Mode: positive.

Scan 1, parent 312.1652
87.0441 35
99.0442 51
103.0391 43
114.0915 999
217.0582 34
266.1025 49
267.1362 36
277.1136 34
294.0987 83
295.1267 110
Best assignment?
Ion formula probably C12H26NO8+. A better scan would help confirm this. Confidence 0.89. It comes off at 163 s.
Peaks: m/z 99.0442 C5H7O2+; m/z 103.0391 C4H7O3+

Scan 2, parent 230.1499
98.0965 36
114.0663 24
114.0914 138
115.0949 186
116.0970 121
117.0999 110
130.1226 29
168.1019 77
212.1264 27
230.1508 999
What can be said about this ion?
Low-mass fragments fit 130.1226 C7H16NO+, 114.0914 C6H12NO+, 114.0663 C4H8N3O+, 98.0965 C6H12N+. It comes off at 168 s.

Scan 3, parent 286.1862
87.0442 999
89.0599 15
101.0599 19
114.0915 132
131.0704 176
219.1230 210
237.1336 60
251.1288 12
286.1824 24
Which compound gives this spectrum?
C11H28NO7+; most likely C11H24O7 as [M+NH4]+. No structure assigned. Confidence 0.71. It comes off at 168 s.
Possible structures for C11H24O7 [M+NH4]+ (probability): COC(O)COCCOCCOCCOCCO: 15%; something else: 85%
Peaks: m/z 87.0442 C4H7O2+ loss of C7H21NO5; m/z 131.0704 C6H11O3+ loss of C5H17NO4; m/z 219.1230 C10H19O5+ loss of CH9NO2; m/z 237.1336 C10H21O6+ loss of CH7NO

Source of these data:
Source given for the study: environmental samples
Mass spectrometer: Q Exactive
Study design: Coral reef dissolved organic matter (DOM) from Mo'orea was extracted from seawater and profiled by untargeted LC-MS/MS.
Setting: coral reef, Mo'orea
Material: seawater DOM (PPL extract)
Method: Q Exactive LC-MS/MS, PPL extract
Project: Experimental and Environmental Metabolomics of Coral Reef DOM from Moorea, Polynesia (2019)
